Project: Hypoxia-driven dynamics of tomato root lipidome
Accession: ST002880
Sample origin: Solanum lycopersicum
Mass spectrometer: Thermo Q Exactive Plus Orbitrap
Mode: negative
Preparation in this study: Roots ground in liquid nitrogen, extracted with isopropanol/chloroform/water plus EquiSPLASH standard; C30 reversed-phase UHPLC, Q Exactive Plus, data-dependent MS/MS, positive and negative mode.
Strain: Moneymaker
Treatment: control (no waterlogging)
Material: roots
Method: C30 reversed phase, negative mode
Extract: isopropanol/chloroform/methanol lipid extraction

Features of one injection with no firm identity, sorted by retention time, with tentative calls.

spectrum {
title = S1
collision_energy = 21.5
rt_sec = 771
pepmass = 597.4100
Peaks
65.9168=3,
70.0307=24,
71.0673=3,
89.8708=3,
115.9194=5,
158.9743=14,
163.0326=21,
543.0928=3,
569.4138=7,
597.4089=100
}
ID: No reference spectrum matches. No confident formula. Neutral losses: CO to 569.4138.

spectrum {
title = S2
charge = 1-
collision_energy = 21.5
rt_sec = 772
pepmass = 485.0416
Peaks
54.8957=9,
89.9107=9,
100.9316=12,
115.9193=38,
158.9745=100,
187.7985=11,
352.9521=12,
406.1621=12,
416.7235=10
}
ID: Reads as inorganic or metal-containing ion.

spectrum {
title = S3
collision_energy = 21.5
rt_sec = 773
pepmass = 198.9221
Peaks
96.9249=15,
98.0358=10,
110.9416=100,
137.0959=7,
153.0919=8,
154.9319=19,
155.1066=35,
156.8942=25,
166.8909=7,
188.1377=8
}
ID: Reads as inorganic or metal-containing ion. The spectrum may be mixed.

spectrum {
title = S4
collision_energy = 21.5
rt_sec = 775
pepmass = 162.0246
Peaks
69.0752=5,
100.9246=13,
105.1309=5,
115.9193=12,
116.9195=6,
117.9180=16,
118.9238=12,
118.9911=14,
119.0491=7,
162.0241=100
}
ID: Reads as inorganic or metal-containing ion.

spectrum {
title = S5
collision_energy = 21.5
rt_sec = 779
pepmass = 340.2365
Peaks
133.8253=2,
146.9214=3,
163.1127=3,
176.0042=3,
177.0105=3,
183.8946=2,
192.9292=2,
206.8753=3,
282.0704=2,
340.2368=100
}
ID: The ion is C23H31O2-. The selected precursor is its M+1 isotope peak.

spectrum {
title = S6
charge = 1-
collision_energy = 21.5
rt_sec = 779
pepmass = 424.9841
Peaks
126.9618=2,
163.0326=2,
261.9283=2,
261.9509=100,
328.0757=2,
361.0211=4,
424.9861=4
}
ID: Reads as inorganic or metal-containing ion.

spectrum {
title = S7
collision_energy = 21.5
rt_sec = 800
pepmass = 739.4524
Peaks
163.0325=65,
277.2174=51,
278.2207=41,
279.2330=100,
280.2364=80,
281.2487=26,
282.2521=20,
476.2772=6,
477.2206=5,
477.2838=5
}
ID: Ion formula probably C38H69NaO10P-. Another ion of the same compound would help confirm this. The spectrum may be mixed.

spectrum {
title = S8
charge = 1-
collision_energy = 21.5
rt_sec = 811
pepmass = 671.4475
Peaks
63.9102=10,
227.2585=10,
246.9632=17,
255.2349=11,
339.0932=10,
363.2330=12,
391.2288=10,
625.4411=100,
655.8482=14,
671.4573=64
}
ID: Ion formula probably C37H66O8P-. The selected precursor is its M+2 isotope peak.

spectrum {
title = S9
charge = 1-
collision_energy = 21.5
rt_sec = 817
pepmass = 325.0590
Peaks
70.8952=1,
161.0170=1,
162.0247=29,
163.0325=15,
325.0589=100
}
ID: Ion formula probably C16H13N4S2-. This scan alone may not settle the call.

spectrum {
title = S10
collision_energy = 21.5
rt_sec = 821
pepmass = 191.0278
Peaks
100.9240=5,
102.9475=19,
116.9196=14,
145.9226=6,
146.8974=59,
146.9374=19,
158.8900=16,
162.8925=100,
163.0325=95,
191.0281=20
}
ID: Reads as inorganic or metal-containing ion. The spectrum may be mixed.

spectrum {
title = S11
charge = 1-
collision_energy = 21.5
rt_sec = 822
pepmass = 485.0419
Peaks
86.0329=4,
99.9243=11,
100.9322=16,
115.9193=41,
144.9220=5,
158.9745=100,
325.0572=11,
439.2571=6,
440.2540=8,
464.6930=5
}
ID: Reads as inorganic or metal-containing ion.

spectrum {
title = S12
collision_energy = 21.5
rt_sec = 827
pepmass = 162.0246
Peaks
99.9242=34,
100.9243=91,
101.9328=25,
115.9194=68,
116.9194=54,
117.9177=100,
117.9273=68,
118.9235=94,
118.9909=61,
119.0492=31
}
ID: Reads as inorganic or metal-containing ion. The spectrum may be mixed.

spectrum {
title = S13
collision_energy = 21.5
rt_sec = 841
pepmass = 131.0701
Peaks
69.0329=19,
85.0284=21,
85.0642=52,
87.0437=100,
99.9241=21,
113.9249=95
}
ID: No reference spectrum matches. No confident formula. Neutral losses: CH2O2 to 85.0642. The spectrum may be mixed.

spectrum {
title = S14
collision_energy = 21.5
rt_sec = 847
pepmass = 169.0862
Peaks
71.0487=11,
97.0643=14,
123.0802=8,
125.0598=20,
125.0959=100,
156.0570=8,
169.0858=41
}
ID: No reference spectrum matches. No confident formula. Neutral losses: CO2 to 125.0959.

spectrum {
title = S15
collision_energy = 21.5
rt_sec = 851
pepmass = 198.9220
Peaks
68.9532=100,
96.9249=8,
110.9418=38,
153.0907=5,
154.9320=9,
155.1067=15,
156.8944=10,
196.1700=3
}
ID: Reads as inorganic or metal-containing ion. The spectrum may be mixed.

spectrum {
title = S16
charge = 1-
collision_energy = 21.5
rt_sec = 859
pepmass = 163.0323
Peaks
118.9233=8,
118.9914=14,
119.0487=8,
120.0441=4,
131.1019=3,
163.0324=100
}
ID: Ion formula probably C9H8OP-. Possibly formed in the source. The spectrum may be mixed.

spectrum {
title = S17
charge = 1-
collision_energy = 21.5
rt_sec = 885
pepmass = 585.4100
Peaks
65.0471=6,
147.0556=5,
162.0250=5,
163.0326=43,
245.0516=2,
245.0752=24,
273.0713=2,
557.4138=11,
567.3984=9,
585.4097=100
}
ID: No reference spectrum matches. No confident formula. Neutral losses: H2O to 567.3984, CO to 557.4138.

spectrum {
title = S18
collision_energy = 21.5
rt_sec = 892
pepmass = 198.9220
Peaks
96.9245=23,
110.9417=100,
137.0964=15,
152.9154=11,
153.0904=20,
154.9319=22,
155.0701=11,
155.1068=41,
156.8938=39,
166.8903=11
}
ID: Reads as inorganic or metal-containing ion.

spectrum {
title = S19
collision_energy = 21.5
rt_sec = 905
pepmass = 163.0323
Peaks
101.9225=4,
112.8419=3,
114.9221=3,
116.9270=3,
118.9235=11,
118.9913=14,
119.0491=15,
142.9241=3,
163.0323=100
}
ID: Reads as inorganic or metal-containing ion. The spectrum may be mixed.

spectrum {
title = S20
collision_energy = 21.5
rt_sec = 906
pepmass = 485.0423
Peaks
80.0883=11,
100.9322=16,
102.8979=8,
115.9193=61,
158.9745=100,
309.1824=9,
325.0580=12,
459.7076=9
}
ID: Reads as inorganic or metal-containing ion.

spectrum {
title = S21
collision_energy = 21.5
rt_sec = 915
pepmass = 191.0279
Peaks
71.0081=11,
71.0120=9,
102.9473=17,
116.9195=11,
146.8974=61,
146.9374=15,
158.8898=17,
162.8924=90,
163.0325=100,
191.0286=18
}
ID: Reads as inorganic or metal-containing ion. The spectrum may be mixed.

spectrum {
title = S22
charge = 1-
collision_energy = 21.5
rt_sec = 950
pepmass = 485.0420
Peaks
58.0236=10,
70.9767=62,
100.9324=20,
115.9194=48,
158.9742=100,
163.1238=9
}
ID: Reads as inorganic or metal-containing ion.

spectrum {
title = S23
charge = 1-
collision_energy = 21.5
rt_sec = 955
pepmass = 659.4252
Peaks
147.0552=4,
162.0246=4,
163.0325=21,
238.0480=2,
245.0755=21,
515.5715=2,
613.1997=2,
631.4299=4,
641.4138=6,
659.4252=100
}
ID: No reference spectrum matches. No confident formula. Neutral losses: H2O to 641.4138, CO to 631.4299.

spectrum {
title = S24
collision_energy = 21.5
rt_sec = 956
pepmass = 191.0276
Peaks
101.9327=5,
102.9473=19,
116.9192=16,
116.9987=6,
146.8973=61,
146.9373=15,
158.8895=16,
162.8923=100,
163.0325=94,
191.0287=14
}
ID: Reads as inorganic or metal-containing ion. The spectrum may be mixed.

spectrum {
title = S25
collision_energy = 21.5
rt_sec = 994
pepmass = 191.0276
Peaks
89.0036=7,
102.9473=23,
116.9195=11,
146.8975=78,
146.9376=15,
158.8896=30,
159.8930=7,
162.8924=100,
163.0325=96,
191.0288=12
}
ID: Reads as inorganic or metal-containing ion. The spectrum may be mixed.

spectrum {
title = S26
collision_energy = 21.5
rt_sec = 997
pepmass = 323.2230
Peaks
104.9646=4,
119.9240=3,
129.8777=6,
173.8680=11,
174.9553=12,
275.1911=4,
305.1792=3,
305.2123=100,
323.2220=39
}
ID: Ion formula probably C19H31O4-. This spectrum alone may not be enough to confirm it.
Structure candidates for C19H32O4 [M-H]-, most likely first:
  CC12CCC3C(CCC4CCCCC43C)C1C(O)(O)C(O)(O)C2, p=0.06
  other, p=0.94

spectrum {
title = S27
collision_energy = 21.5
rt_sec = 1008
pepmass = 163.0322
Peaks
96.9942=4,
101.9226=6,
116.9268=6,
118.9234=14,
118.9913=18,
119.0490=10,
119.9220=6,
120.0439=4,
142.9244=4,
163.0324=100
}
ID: Reads as inorganic or metal-containing ion. The spectrum may be mixed.

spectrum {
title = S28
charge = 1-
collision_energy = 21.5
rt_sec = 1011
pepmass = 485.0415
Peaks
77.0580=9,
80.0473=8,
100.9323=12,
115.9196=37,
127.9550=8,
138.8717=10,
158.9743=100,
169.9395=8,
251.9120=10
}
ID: Reads as inorganic or metal-containing ion.

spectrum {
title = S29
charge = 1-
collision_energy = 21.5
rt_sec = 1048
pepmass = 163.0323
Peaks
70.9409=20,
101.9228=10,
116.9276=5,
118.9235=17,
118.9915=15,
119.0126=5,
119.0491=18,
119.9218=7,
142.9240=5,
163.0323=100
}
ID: Reads as inorganic or metal-containing ion. The spectrum may be mixed.

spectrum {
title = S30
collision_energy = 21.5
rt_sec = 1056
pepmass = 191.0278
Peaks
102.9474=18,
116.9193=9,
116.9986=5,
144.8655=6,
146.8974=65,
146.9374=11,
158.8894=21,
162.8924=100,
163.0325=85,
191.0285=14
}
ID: Reads as inorganic or metal-containing ion. The spectrum may be mixed.

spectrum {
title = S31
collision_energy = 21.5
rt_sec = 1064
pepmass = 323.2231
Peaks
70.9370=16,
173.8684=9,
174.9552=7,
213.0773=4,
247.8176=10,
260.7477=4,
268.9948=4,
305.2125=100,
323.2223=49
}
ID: Ion formula probably C19H31O4-. This spectrum alone may not be enough to confirm it.
Structure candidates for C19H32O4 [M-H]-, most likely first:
  CC12CCC3C(CCC4CCCCC43C)C1C(O)(O)C(O)(O)C2, p=0.06
  other, p=0.94

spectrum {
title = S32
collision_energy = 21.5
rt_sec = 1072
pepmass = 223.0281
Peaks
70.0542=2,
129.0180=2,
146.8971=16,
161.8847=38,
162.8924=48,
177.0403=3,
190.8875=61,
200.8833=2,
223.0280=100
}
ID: Reads as inorganic or metal-containing ion. The spectrum may be mixed.

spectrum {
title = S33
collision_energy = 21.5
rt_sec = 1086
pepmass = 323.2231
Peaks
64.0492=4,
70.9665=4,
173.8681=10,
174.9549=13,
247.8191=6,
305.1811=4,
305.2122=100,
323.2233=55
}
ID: The ion is C19H31O4-. This scan alone may not settle the call.

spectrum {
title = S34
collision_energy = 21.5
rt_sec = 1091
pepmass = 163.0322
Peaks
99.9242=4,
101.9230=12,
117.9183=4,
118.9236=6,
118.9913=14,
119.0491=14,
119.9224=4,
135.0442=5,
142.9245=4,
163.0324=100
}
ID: Reads as inorganic or metal-containing ion. The spectrum may be mixed.
